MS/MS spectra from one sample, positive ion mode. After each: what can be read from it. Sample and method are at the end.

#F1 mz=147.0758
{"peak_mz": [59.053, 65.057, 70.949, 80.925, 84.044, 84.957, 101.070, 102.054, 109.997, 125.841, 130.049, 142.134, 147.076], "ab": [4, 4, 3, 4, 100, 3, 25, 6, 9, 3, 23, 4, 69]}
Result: Likely Glutamine, NC(=O)CCC(N)C(=O)O (C5H10N2O3, [M+H]+). Likely class: Carboxylic acids and derivatives. (p = 0.89). Elutes at 12.3 min.
Fragment ions: 84.044 C4H6NO+ (CH5NO2 lost) | 101.070 C4H9N2O+ (CH2O2 lost) | 102.054 C4H8NO2+ (CH3NO lost) | 130.049 C5H8NO3+ (NH3 lost) | 147.076 precursor
Possible structures for C5H10N2O3 [M+H]+ (probability): Glutamine, NC(=O)CCC(N)C(=O)O 89% | not listed 11%

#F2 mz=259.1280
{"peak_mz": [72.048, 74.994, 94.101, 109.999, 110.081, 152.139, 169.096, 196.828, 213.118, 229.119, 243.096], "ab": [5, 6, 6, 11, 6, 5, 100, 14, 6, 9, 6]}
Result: Tentative composition C11H19N2O5+. (p = 0.85). Elutes at 24.0 min.
Fragment ions: 169.096 C8H13N2O2+ (C3H6O3 lost) | 229.119 C10H17N2O4+ (CH2O lost) | 243.096 C10H15N2O5+ (CH4 lost)

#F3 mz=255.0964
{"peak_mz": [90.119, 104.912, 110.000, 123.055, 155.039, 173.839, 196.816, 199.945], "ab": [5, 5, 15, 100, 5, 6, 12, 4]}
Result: Composition C11H15N2O5+; not identified further. This scan alone may not settle the call. (p = 0.97). Elutes at 26.2 min.
Fragment ions: 123.055 C6H7N2O+

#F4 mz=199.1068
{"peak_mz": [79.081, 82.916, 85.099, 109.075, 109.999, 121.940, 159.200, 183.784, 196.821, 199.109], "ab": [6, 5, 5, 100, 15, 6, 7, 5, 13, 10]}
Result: Ion C9H15N2O3+, likely [M+H]+ of C9H14N2O3; structure open. (p = 0.89). Elutes at 24.5 min.
Fragment ions: 109.075 C6H9N2+ (C3H6O3 lost) | 199.109 precursor

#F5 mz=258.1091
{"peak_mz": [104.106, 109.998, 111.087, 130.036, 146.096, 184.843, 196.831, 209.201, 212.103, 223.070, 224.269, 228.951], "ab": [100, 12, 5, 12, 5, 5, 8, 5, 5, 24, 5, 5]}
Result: Tentative composition C8H21NO6P+. Likely class: Glycerophospholipids. This scan alone may not settle the call. (p = 0.84). Elutes at 12.8 min.
Fragment ions: 104.106 C5H14NO+ | 212.103 C7H19NO4P+ (CH2O2 lost)

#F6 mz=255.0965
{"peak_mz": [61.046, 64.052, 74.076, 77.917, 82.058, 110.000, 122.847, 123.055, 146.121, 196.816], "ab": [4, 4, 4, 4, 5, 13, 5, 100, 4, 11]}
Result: Composition C11H15N2O5+; not identified further. This scan alone may not settle the call. (p = 0.92). Elutes at 28.7 min.
Fragment ions: 123.055 C6H7N2O+

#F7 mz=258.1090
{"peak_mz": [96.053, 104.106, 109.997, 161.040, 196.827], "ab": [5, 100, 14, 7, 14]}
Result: Tentative composition C8H21NO6P+. Likely class: Glycerophospholipids. (p = 0.87). Elutes at 12.1 min.
Fragment ions: 104.106 C5H14NO+

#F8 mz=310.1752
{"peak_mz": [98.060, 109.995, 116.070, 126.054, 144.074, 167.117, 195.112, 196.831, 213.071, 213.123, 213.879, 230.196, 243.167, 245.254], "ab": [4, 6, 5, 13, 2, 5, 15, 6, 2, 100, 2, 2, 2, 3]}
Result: [M+H]+ of C15H23N3O4; a weak lead is Pro-Pro-Pro, O=C(O)C1CCCN1C(=O)C1CCCN1C(=O)C1CCCN1 or something close to it. (p = 0.62). Elutes at 10.2 min.
Fragment ions: 98.060 C5H8NO+ | 116.070 C5H10NO2+ | 126.054 C6H8NO2+ | 167.117 C9H15N2O+ | 195.112 C10H15N2O2+ | 213.123 C10H17N2O3+ (C5H7NO lost)
Possible structures for C15H23N3O4 [M+H]+ (probability): Pro-Pro-Pro, O=C(O)C1CCCN1C(=O)C1CCCN1C(=O)C1CCCN1 62% | not listed 38%

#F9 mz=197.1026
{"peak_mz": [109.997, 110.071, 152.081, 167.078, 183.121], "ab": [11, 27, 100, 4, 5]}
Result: Ion C8H13N4O2+, likely [M+H]+ of C8H12N4O2; structure open. (p = 0.81). Elutes at 11.3 min.
Fragment ions: 110.071 C5H8N3+ (C3H5NO2 lost) | 152.081 C7H10N3O+ (CH3NO lost)

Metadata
Source: Schizosaccharomyces pombe
Mass spectrometer: LTQ Orbitrap Classic (Thermo Scientific)
Run details: material: cell extract
Dataset: MetaboLights MTBLS316 - GNPS Specific biomarkers for stochastic division patterns and starvation-induced quiescence under limited glucose levels in fission yeast
Repository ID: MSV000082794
